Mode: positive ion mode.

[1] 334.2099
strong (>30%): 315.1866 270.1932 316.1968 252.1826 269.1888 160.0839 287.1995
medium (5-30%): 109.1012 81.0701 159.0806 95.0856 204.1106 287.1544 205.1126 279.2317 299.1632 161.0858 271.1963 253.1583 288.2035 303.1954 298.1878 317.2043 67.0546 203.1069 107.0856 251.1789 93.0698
Ion formula probably C20H29O4+. The selected precursor is its M+1 isotope peak. Observed at 4.6 min.

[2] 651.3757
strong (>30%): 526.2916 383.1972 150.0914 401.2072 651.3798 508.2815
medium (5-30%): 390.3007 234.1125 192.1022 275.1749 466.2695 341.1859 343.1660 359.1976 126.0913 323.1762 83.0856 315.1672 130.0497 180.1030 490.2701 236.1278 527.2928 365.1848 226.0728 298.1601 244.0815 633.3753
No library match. Formula: undetermined. Small ions: 130.0497 C5H8NO3+, 83.0856 C6H11+. Observed at 4.6 min.

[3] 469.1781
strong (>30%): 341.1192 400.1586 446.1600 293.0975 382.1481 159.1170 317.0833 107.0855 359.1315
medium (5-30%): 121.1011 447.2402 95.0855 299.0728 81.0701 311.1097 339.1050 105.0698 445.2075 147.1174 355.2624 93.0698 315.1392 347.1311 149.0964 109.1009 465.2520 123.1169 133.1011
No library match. Formula: undetermined. Small ions: 159.1170 C12H15+, 149.0964 C10H13O+, 147.1174 C11H15+, 133.1011 C10H13+, 123.1169 C9H15+, 121.1011 C9H13+, 109.1009 C8H13+, 107.0855 C8H11+, 105.0698 C8H9+, 95.0855 C7H11+, 93.0698 C7H9+, 81.0701 C6H9+. Observed at 5.4 min.

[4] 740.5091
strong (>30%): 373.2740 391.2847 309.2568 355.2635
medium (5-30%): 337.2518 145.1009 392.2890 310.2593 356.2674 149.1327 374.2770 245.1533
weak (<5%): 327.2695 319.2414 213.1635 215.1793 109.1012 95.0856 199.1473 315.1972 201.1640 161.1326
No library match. Formula: undetermined. Small ions: 149.1327 C11H17+, 145.1009 C11H13+. Observed at 5.4 min.

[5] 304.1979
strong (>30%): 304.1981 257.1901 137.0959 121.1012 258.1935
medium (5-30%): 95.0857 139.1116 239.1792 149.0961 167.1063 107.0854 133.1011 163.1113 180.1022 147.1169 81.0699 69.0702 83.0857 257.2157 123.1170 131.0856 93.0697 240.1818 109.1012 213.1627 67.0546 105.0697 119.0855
Ion formula probably C19H27O3+. The selected precursor is its M+1 isotope peak. Observed at 5.5 min.

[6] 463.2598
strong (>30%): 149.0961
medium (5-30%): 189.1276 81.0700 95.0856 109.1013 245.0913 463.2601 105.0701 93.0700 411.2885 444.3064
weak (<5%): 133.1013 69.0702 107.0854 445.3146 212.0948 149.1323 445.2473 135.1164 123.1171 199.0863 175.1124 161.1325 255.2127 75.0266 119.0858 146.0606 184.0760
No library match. Ranked ion formulas (unconfirmed): C28H35N2O4+ 0.48. Small ions: 149.0961 C10H13O+, 109.1013 C8H13+, 105.0701 C8H9+, 95.0856 C7H11+, 93.0700 C7H9+, 81.0700 C6H9+. Observed at 5.6 min.

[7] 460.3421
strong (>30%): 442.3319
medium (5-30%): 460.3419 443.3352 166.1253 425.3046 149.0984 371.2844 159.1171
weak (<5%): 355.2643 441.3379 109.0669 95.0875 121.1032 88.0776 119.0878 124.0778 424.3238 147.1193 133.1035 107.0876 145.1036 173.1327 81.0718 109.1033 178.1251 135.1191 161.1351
C28H46NO4+; most likely C28H45NO4 as [M+H]+. No structure assigned. A better scan would help confirm this. Observed at 5.6 min.
Peak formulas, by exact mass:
  159.1171 C12H15+
  425.3046 C28H41O3+ (loss of H2O + NH3)
  442.3319 C28H44NO3+ (loss of H2O)
  460.3419 C28H46NO4+ precursor

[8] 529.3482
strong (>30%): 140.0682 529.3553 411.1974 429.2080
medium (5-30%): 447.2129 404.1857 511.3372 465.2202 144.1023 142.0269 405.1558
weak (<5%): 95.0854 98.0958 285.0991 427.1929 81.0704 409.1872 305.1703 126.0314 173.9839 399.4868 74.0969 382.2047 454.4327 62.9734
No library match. Formula: undetermined. Losses from the precursor: H2O to 511.3372. Small ions: 144.1023 C7H14NO2+. Observed at 5.8 min.

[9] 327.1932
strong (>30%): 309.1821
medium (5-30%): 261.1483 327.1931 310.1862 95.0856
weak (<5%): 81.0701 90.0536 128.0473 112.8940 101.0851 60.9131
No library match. Ranked ion formulas (unconfirmed): C19H28NaO3+ 0.33. Losses from the precursor: H2O to 309.1821. Small ions: 95.0856 C7H11+. Observed at 5.8 min.

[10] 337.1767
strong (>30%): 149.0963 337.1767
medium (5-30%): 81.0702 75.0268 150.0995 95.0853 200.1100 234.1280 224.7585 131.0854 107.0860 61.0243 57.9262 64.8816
[M+Na]+ of C20H26O3; best candidate, uncertain: CC(C)c1ccc2c(c1)C(=O)CC1C(C)(C(=O)O)CCCC21C. This ion alone may not settle the call. Observed at 6.0 min.
Peak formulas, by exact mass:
  81.0702 C6H9+
  95.0853 C7H11+
  107.0860 C8H11+
  131.0854 C10H11+
  149.0963 C10H13O+
  337.1767 C20H26NaO3+ precursor

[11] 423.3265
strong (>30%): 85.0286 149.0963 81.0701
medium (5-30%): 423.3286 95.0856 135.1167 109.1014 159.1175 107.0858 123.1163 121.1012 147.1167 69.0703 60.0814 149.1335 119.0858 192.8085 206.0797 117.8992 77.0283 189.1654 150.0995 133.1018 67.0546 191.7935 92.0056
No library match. Ranked ion formulas (unconfirmed): C29H43O2+ 0.56. Under C29H43O2+: fragment formulas: 159.1175 C12H15+, 149.0963 C10H13O+, 147.1167 C11H15+, 135.1167 C10H15+, 133.1018 C10H13+, 123.1163 C9H15+, 121.1012 C9H13+, 119.0858 C9H11+, 109.1014 C8H13+, 107.0858 C8H11+, 95.0856 C7H11+, 85.0286 C4H5O2+, 81.0701 C6H9+, 69.0703 C5H9+, 67.0546 C5H7+. Observed at 6.1 min.

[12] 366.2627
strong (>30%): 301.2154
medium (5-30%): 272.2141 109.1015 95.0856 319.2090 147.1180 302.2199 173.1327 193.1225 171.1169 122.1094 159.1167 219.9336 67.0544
Ion formula probably C21H36NO4+. Observed at 6.2 min.
Peak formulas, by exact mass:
  67.0544 C5H7+
  95.0856 C7H11+
  109.1015 C8H13+
  159.1167 C12H15+
  171.1169 C13H15+
  173.1327 C13H17+
  193.1225 C12H17O2+
  272.2141 C19H28O+•
  301.2154 C20H29O2+ (loss of CH7NO2)
Candidates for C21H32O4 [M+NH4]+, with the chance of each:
  17alpha,21-Dihydroxypregnenolone, CC12CCC(O)CC1=CCC1C2CCC2(C)C1CCC2(O)C(=O)CO: 0.12
  not listed: 0.88

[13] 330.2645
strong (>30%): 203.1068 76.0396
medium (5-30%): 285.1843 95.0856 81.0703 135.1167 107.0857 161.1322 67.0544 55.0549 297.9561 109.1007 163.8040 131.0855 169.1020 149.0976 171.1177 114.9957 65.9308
Ion formula probably C18H36NO4+. Some main peaks are unassigned, so the spectrum may be mixed. Observed at 6.4 min.

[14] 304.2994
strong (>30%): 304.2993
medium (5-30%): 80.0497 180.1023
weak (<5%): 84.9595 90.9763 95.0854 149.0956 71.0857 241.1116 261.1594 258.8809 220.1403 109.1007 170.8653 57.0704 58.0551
Likely Cetylpyridinium, CCCCCCCCCCCCCCCC[n+]1ccccc1 or a close isomer (C21H38N, [M]+). Likely class: Pyridines and derivatives. A better scan would help confirm this. Observed at 6.8 min.
Peak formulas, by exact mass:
  57.0704 C4H9+
  71.0857 C5H11+
  80.0497 C5H6N+
  95.0854 C7H11+
  109.1007 C8H13+
  304.2993 C21H38N+ precursor
Candidates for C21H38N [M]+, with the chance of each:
  Cetylpyridinium, CCCCCCCCCCCCCCCC[n+]1ccccc1: 0.90
  not listed: 0.10

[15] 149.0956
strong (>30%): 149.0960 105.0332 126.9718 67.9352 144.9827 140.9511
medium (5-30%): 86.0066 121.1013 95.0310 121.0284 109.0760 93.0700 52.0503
The ion is C10H13O+. A better scan would help confirm this. Observed at 6.8 min.

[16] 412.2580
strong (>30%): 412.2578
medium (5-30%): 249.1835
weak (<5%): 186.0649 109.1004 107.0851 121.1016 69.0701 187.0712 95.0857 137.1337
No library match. Formula: undetermined. Small ions: 121.1016 C9H13+, 109.1004 C8H13+, 107.0851 C8H11+, 95.0857 C7H11+, 69.0701 C5H9+. Observed at 7.0 min.

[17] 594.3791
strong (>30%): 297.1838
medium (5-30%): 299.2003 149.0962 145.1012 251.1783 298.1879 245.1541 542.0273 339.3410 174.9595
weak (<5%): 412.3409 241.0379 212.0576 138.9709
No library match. Formula: undetermined. Small ions: 149.0962 C10H13O+, 145.1012 C11H13+. Observed at 7.1 min.

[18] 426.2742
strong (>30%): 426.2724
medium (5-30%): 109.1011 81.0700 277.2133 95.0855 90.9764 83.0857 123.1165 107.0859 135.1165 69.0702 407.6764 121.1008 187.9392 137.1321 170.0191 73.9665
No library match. Formula: undetermined. Small ions: 137.1321 C10H17+, 135.1165 C10H15+, 123.1165 C9H15+, 121.1008 C9H13+, 109.1011 C8H13+, 107.0859 C8H11+, 95.0855 C7H11+, 83.0857 C6H11+, 81.0700 C6H9+, 69.0702 C5H9+. Observed at 7.3 min.

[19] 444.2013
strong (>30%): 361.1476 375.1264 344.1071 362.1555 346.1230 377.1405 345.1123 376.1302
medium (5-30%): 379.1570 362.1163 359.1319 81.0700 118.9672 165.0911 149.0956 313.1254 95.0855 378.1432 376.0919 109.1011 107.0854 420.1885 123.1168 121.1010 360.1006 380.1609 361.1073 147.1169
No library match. Formula: undetermined. Small ions: 147.1169 C11H15+, 123.1168 C9H15+, 121.1010 C9H13+, 109.1011 C8H13+, 107.0854 C8H11+, 95.0855 C7H11+, 81.0700 C6H9+. Observed at 7.3 min.

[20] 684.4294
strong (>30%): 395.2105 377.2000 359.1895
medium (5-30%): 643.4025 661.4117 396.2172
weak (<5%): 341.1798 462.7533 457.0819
Ion formula probably C34H63NNaO11+. This ion alone may not settle the call. Observed at 7.4 min.
Peak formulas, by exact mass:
  341.1798 C14H29O9+
  359.1895 C14H31O10+

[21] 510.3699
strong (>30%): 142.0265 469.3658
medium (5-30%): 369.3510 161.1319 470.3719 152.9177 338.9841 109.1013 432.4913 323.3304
[M+H]+ of C29H52NO4P; a weak lead is CC(C)CCCC(C)C1CCC2C3CC=C4CC(OP(=O)(O)OCCN)CCC4(C)C3CCC12C or something close to it. Observed at 7.8 min.
Peak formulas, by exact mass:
  109.1013 C8H13+
  142.0265 C2H9NO4P+
  161.1319 C12H17+
  323.3304 C22H43O+
  369.3510 C27H45+
Candidates, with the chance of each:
  CC(C)CCCC(C)C1CCC2C3CC=C4CC(OP(=O)(O)OCCN)CCC4(C)C3CCC12C as [M+H]+: 0.23
  CC(C)CCCC(C)C1CCC2C3CC=C4CC(OP5(=O)OCCO5)CCC4(C)C3CCC12C as [M+NH4]+: 0.04
  not listed: 0.73

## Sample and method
Organism: Rattus norvegicus
Acquired on: maXis
Method: C18 reverse-phase LC-MS/MS, positive polarity
Material: feces
Project: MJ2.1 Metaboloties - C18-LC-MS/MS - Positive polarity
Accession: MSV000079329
